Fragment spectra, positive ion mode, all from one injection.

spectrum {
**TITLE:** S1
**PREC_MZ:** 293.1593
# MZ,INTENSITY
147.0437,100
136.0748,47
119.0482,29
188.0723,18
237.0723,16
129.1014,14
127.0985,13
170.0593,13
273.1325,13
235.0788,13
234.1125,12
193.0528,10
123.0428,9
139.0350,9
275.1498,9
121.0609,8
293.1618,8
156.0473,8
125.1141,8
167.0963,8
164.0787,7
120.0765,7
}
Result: Ranked ion formulas (unconfirmed): C14H21N4O3+ (58% of fragment height). If right, neutral C14H20N4O3, [M+H]+. Under C14H21N4O3+: peaks explained: 275.1498 C14H19N4O2+, 234.1125 C13H16NO3+, 170.0593 C11H8NO+, 147.0437 C9H7O2+, 136.0748 C8H10NO+, 129.1014 C6H13N2O+, 121.0609 C3H9N2O3+, 120.0765 C3H10N3O2+, 119.0482 C8H7O+. Retention time: 121 s.

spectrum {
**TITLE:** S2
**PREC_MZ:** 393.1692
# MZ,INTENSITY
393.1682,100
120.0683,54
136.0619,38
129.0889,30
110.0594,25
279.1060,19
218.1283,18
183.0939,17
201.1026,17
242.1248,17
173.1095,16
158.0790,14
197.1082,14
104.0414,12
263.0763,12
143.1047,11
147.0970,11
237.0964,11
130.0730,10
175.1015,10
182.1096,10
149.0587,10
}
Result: Not annotated. Retention time: 149 s.

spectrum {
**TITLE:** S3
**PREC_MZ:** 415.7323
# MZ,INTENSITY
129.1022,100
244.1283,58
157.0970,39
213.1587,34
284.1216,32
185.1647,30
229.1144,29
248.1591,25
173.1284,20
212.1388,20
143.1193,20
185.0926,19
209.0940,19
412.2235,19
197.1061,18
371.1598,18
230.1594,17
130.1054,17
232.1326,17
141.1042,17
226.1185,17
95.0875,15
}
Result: By mass alone: 157.0970 C7H13N2O2+, 129.1022 C6H13N2O+. Retention time: 113 s.

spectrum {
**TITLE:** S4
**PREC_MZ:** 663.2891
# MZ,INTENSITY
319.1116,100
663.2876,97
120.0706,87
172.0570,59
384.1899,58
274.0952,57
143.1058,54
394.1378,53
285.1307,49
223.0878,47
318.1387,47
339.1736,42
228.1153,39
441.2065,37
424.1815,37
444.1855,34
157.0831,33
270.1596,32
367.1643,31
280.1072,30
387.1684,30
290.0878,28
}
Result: Unassigned. Retention time: 159 s.

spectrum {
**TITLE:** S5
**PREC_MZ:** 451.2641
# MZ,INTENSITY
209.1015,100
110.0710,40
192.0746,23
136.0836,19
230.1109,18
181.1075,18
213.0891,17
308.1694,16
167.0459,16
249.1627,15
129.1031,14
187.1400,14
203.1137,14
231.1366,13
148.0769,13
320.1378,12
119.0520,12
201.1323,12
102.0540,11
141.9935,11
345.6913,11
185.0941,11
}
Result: By mass alone: 110.0710 C5H8N3+, 102.0540 C4H8NO2+. Possible markers: 110.0710 (histidine immonium). Retention time: 123 s.

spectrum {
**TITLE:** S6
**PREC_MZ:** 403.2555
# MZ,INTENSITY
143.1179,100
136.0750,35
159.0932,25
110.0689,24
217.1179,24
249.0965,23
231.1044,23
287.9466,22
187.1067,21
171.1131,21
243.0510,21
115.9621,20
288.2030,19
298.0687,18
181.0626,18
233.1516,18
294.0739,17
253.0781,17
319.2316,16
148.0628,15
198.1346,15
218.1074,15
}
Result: By mass alone: 143.1179 C7H15N2O+. Retention time: 104 s.

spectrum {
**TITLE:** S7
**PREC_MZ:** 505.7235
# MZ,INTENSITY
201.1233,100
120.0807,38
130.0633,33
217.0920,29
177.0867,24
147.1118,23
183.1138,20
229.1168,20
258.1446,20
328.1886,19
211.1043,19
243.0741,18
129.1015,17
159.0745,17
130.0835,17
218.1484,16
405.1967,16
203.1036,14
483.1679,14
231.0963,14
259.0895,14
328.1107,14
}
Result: By mass alone: 147.1118 C6H15N2O2+, 120.0807 C8H10N+. Possible markers: 120.0807 (phenylalanine immonium). Retention time: 119 s.

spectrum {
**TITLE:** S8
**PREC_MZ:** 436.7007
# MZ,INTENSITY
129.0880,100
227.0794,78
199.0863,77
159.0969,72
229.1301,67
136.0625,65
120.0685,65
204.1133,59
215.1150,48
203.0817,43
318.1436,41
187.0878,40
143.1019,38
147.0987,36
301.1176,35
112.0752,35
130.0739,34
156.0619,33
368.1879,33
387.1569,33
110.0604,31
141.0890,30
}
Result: By mass alone: 110.0604 C6H8NO+. Retention time: 148 s.

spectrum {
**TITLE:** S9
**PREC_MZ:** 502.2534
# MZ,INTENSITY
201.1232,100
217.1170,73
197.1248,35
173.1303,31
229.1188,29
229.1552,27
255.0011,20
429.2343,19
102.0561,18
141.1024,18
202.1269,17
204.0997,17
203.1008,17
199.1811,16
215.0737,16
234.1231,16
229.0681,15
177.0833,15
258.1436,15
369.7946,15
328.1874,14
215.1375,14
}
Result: By mass alone: 141.1024 C7H13N2O+. Retention time: 120 s.

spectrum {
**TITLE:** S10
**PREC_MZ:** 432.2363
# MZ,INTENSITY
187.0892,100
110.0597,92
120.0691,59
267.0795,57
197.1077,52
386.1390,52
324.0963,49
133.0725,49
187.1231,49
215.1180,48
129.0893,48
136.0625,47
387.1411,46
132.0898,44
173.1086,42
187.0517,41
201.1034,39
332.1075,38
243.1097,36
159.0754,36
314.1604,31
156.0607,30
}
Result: By mass alone: 159.0754 C6H11N2O3+, 110.0597 C6H8NO+. Retention time: 152 s.

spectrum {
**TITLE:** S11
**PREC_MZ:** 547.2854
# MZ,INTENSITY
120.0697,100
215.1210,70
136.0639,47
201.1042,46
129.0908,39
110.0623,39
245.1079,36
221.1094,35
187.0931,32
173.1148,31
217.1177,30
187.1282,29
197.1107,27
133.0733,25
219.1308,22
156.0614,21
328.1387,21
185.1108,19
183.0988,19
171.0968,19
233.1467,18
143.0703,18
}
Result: By mass alone: 143.0703 C7H11O3+, 129.0908 C7H13O2+. Retention time: 159 s.

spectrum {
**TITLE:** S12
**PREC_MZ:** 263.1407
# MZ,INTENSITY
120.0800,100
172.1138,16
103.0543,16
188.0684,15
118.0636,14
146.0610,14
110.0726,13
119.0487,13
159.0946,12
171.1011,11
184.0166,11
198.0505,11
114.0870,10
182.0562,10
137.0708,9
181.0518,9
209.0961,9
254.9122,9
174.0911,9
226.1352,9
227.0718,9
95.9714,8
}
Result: By mass alone: 137.0708 C7H9N2O+, 103.0543 C8H7+. Retention time: 115 s.

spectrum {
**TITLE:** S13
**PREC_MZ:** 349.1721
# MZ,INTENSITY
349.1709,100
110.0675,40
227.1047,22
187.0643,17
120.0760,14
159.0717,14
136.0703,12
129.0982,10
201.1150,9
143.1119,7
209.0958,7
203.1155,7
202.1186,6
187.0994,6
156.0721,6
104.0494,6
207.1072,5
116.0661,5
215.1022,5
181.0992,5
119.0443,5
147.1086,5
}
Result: Precursor loses C6H10O4 to 203.1155. By mass alone: 104.0494 C7H6N+. Retention time: 142 s.

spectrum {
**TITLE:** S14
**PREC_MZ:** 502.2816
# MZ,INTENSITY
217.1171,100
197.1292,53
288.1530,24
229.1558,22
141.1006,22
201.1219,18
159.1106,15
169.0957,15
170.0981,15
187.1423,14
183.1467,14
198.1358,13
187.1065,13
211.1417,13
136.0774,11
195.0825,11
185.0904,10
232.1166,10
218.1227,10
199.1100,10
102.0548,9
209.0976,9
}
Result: By mass alone: 102.0548 C4H8NO2+. Retention time: 128 s.

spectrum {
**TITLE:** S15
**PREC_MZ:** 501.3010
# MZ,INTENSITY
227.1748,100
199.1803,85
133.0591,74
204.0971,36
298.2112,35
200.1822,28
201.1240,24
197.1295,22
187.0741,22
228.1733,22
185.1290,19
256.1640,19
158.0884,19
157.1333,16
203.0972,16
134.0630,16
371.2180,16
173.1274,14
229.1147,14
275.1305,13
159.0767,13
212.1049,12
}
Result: By mass alone: 157.1333 C8H17N2O+. Retention time: 103 s.

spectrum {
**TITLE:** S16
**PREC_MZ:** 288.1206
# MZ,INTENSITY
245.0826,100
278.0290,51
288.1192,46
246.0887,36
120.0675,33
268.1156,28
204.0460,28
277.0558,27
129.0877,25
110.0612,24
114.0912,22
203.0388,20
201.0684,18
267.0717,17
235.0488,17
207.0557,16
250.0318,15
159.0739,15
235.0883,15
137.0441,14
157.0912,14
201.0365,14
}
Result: Precursor loses HF to 268.1156. By mass alone: 114.0912 C6H12NO+. Retention time: 153 s.

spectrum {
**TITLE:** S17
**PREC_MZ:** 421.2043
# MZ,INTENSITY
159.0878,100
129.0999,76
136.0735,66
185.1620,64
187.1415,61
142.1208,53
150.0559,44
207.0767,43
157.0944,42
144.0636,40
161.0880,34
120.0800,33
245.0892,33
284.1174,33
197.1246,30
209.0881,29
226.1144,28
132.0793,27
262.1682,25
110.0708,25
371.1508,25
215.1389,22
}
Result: By mass alone: 120.0800 C8H10N+, 110.0708 C5H8N3+. Possible markers: 120.0800 (phenylalanine immonium), 110.0708 (histidine immonium). Retention time: 136 s.

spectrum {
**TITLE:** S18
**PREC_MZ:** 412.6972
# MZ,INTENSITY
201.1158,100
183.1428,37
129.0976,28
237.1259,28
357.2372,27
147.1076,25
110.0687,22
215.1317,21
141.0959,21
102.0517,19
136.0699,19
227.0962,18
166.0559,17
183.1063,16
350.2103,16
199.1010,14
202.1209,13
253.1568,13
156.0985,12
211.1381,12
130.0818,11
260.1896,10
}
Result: No annotation. Retention time: 142 s.

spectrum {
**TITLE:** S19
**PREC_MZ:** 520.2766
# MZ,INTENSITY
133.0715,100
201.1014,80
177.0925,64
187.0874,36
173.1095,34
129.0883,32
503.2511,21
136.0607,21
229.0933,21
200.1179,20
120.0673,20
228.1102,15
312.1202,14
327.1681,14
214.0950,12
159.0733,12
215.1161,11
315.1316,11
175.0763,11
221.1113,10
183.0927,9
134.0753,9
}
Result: Precursor loses NH3 to 503.2511. Retention time: 155 s.

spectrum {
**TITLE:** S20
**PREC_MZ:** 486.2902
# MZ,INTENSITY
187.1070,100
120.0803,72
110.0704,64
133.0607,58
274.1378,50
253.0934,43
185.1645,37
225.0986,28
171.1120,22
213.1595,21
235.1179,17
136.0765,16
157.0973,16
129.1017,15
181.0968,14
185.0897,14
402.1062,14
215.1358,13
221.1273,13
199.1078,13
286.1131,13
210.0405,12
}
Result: Likely formula C22H39N5O7 ([M+H]+, ion C22H40N5O7+). A better scan would help confirm this. Retention time: 134 s.
Candidates for C22H39N5O7 [M+H]+, with the chance of each: 25% CC(C)CC(NC(=O)C(N)C(C)C)C(=O)NC(CO)C(=O)N1CCCC1C(=O)NC(C)C(=O)O; 4% CCC(C)C(NC(=O)C(N)C(C)C)C(=O)NC(CO)C(=O)N1CCCC1C(=O)NC(C)C(=O)O (in silico); 71% something else
Annotated peaks: 110.0704: C5H8N3+; 120.0803: C8H10N+; 129.1017: C6H13N2O+; 133.0607: C4H9N2O3+; 157.0973: C7H13N2O2+; 171.1120: C8H15N2O2+; 181.0968: C9H13N2O2+; 185.0897: C6H11N5O2+•; 185.1645: C10H21N2O+; 187.1070: C8H15N2O3+; 199.1078: C9H15N2O3+; 213.1595: C11H21N2O2+; 221.1273: C12H17N2O2+; 225.0986: C9H13N4O3+; 253.0934: C10H13N4O4+; 274.1378: C11H20N3O5+; 286.1131: C10H16N5O5+

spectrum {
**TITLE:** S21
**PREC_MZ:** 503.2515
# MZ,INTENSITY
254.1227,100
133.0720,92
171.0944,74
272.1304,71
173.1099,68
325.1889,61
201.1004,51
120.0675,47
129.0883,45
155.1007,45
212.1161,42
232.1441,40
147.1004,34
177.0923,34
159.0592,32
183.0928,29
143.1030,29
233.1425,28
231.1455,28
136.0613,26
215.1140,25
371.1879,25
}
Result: By mass alone: 136.0613 C5H6N5+. Possible markers: 136.0613 (protonated adenine). Retention time: 156 s.

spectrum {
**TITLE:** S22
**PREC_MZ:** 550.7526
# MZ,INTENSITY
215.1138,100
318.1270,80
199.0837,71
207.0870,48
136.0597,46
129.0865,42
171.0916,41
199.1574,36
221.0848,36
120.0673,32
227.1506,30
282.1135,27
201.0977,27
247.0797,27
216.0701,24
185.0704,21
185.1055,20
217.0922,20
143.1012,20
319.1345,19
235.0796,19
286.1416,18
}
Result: By mass alone: 171.0916 C11H11N2+. Retention time: 145 s.

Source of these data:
Sample origin: Homo sapiens
Mass spectrometer: maXis
Preparation in this study: C18 reversed-phase LC-MS/MS, positive polarity, maXis instrument.
This injection: material: stool; clinical group: inflammatory bowel disease; method: C18 LC-MS/MS, positive mode, maXis
Data set: IBD Biobank Stool Samples - C18-LC-MS/MS Positive Polarity
MassIVE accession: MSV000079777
